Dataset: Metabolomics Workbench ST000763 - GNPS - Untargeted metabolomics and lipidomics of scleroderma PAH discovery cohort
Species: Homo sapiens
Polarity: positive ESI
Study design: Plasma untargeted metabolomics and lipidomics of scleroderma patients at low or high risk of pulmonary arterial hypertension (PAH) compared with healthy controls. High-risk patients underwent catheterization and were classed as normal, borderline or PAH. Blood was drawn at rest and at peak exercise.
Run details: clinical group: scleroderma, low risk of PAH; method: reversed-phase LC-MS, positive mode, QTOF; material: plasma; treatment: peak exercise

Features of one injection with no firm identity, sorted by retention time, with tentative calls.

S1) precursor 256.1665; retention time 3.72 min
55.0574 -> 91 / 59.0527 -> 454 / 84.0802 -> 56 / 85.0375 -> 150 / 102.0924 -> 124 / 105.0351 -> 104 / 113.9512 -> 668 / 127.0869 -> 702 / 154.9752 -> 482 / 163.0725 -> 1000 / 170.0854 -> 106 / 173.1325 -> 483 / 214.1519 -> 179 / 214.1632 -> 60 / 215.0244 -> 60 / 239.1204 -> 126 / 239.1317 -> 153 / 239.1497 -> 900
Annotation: Tentative composition C12H22N3O3+. A better scan would help confirm this. Much of the strong signal is not assigned to this ion.

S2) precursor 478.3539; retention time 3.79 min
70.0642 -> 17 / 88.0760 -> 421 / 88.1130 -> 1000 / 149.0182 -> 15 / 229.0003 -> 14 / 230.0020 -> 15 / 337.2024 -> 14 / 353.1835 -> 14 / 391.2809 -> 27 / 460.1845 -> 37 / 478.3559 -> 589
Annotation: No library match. Tentative formulas, best first: C28H48NO5+ (74% of fragment height). By mass alone: 88.1130 C5H14N+, 88.0760 C4H10NO+.

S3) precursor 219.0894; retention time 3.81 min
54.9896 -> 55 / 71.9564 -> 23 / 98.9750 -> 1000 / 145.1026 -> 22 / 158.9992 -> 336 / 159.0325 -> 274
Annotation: Likely metal adduct ion. (p = 0.71)

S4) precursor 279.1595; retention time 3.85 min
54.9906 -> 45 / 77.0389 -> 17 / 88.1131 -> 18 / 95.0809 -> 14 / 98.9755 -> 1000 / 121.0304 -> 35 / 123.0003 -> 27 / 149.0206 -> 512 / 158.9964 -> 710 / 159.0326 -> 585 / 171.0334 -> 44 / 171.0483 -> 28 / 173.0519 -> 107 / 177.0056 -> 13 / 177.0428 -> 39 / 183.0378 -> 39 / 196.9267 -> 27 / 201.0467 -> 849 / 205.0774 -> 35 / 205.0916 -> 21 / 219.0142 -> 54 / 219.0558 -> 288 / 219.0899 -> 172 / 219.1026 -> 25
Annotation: Reads as calcium adduct ion (CaC10H27N2O4+). (p = 0.73)

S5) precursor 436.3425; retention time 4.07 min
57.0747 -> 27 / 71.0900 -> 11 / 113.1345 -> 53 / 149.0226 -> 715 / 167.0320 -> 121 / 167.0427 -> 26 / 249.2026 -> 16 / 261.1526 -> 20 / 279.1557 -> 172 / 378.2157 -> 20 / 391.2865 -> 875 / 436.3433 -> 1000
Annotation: Tentative composition C26H46NO4+. This spectrum alone may not be enough to confirm it. (p = 0.55).
Fragment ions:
  149.0226: C8H5O3+
  391.2865: C24H39O4+
  436.3433: precursor

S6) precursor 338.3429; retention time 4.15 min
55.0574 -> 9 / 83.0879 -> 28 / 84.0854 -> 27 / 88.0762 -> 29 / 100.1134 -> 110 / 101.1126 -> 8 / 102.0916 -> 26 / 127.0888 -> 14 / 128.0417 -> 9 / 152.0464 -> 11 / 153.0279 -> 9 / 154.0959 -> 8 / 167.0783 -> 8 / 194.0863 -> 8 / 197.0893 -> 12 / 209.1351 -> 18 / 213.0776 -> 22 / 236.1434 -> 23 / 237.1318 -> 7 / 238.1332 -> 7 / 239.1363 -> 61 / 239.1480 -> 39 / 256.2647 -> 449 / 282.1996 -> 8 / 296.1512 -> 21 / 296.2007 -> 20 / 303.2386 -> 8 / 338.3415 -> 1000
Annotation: Tentative composition C22H44NO+. A better scan would help confirm this. (p = 0.74).
Fragment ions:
  88.0762: C4H10NO+
  102.0916: C5H12NO+
  256.2647: C16H34NO+
  338.3415: precursor

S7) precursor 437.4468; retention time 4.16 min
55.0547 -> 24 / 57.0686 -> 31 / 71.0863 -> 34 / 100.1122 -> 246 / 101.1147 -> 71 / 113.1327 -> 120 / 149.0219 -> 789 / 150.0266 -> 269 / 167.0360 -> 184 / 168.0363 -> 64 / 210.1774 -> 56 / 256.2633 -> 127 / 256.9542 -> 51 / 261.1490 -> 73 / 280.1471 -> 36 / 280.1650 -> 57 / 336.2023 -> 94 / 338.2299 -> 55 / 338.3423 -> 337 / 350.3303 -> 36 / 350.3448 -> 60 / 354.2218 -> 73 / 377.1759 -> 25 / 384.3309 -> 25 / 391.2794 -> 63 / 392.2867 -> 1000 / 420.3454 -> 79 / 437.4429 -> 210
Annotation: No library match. No confident formula. By mass alone: 113.1327 C8H17+, 100.1122 C6H14N+.

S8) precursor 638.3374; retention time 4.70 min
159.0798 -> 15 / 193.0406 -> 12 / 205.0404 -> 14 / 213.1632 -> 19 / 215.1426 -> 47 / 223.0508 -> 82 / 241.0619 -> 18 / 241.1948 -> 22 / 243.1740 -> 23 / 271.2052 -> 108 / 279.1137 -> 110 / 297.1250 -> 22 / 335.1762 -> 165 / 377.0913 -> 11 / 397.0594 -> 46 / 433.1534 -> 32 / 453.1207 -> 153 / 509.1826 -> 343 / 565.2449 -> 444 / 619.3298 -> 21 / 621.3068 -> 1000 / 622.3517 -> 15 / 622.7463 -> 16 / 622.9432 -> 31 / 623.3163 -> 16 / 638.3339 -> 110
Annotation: Tentative composition C33H54NO7P2+. (p = 0.59).
Candidates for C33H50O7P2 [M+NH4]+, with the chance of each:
  39% CC(C)(C)c1ccc(OP2OCC3(CO2)COP(=O)(Oc2ccc(C(C)(C)C)cc2C(C)(C)C)OC3)c(C(C)(C)C)c1
  61% other
Fragment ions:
  215.1426: C15H19O+
  271.2052: C19H27O+
  397.0594: C17H19O7P2+
  453.1207: C21H27O7P2+
  509.1826: C25H35O7P2+
  565.2449: C29H43O7P2+
  638.3339: precursor

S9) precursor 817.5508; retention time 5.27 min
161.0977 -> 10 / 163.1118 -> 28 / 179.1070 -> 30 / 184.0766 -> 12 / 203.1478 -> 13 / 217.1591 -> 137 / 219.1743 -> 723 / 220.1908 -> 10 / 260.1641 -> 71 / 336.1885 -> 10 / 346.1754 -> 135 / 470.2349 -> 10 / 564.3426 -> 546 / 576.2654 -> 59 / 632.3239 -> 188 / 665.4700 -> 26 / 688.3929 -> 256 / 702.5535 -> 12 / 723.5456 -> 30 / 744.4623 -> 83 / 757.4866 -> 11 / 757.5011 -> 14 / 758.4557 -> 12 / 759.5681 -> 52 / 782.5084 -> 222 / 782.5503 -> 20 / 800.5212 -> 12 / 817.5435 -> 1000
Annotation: Likely formula C48H69N3O7 ([M+NH4]+, ion C48H73N4O7+). Class: Benzene and substituted derivatives. (p = 0.74).
Candidates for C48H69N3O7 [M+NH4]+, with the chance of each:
  12% CC(C)(C)c1cc(Cn2c(=O)n(Cc3cc(C(C)(C)C)c(O)c(C(C)(C)C)c3)c(=O)n(C(O)c3cc(C(C)(C)C)c(O)c(C(C)(C)C)c3)c2=O)cc(C(C)(C)C)c1O (in silico)
  4% CC(C)(C)c1cc(Cn2c(=O)n(Cc3cc(C(C)(C)C)c(O)c(C(C)(C)C)c3)c(=O)n(Cc3cc(C(C)(C)C)c(O)c(C(C)(C)CO)c3)c2=O)cc(C(C)(C)C)c1O (in silico)
  84% other
Fragment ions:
  179.1070: C11H15O2+
  217.1591: C15H21O+
  219.1743: C15H23O+
  260.1641: C16H22NO2+
  346.1754: C18H24N3O4+
  564.3426: C33H46N3O5+
  688.3929: C40H54N3O7+
  744.4623: C44H62N3O7+
  782.5084: C48H68N3O6+
  817.5435: precursor

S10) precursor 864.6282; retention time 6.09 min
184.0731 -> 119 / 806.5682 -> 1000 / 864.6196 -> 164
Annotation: Tentatively the lipid Hex2Cer 34:1;O2 (C46H87NO13, [M+H]+). The selected precursor is its M+2 isotope peak. (p = 0.53)

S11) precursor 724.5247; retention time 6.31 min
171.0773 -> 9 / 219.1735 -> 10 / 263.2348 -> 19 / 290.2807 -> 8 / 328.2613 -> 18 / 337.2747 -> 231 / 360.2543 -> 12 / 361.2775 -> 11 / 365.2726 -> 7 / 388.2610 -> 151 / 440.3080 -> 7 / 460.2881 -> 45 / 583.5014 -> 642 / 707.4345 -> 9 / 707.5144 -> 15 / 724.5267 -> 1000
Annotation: Tentatively the lipid PE O-36:5 (C41H74NO7P, [M+H]+). (p = 0.58).
Fragment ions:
  337.2747: C21H37O3+
  388.2610: C20H39NO4P+
  724.5267: precursor

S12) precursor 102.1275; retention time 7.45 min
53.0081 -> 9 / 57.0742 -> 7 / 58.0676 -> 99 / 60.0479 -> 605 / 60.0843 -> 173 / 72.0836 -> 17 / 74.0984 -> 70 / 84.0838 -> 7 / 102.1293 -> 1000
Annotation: Tentative composition C6H16N+.

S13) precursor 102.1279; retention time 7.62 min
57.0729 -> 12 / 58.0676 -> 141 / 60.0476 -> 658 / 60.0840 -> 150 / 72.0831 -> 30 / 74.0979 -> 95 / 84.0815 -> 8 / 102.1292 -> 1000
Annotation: Tentative composition C6H16N+.

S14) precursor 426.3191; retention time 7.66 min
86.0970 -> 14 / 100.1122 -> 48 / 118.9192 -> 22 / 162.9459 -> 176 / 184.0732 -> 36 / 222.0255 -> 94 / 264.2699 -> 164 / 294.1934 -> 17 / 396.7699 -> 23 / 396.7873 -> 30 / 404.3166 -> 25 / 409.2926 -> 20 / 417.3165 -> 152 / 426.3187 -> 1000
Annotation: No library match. No confident formula. Precursor loses NH3 to 409.2926. By mass alone: 100.1122 C6H14N+, 86.0970 C5H12N+.

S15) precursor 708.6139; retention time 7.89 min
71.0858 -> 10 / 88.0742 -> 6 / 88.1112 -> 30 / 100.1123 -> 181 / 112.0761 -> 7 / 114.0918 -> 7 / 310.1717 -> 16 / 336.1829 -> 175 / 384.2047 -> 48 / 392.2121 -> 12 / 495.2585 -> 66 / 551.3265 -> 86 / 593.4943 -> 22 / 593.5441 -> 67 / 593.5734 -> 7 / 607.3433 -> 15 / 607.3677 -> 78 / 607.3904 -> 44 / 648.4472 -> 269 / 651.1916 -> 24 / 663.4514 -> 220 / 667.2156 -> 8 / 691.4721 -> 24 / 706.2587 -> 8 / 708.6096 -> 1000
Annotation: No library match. No confident formula. By mass alone: 100.1123 C6H14N+, 88.1112 C5H14N+.

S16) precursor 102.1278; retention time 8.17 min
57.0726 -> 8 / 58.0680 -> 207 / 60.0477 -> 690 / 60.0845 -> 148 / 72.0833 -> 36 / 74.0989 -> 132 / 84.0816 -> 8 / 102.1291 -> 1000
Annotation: Tentative composition C6H16N+. Much of the strong signal is not assigned to this ion.

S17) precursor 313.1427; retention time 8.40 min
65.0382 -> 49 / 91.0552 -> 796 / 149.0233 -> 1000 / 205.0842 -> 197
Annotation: [M+H]+ of C19H20O4; probably Benzyl butyl phthalate, CCCCOC(=O)c1ccccc1C(=O)OCc1ccccc1 or a near isomer. Class: Benzene and substituted derivatives. (p = 0.81).
Candidates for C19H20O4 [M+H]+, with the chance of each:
  45% Benzyl butyl phthalate, CCCCOC(=O)c1ccccc1C(=O)OCc1ccccc1
  55% other
Fragment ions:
  65.0382: C5H5+
  91.0552: C7H7+
  149.0233: C8H5O3+

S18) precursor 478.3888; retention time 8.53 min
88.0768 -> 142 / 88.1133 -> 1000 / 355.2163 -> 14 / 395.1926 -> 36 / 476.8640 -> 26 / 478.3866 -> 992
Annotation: Tentative composition C29H52NO4+. Class: Steroids and steroid derivatives. (p = 0.83).
Fragment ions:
  88.0768: C4H10NO+
  88.1133: C5H14N+
  478.3866: precursor

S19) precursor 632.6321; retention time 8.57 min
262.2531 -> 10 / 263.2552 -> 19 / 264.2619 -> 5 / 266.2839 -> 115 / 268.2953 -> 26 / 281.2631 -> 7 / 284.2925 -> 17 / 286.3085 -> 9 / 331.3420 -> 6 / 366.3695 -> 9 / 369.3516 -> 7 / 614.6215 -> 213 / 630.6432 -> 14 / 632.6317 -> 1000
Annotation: Likely formula C42H83NO3 ([M+H-H2O]+, ion C42H82NO2+). A better scan would help confirm this. (p = 0.74).
Fragment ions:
  262.2531: C18H32N+
  266.2839: C18H36N+
  614.6215: C42H80NO+
  632.6317: precursor
